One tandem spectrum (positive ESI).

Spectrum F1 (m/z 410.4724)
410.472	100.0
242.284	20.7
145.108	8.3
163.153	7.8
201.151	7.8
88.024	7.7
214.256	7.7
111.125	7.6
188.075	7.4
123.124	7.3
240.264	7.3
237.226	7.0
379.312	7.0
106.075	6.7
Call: Tentative composition C28H60N+. RT 10.4 min.

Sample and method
Organism: Mus musculus
MS platform: maXis
Study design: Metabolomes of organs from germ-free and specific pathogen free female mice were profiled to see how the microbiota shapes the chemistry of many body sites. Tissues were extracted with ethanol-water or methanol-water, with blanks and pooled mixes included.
This injection: extract: methanol-water (1:1); method: extraction methanol-water (1:1); C18 positive ESI; sex: female; genotype: specific pathogen free; health: healthy
Study: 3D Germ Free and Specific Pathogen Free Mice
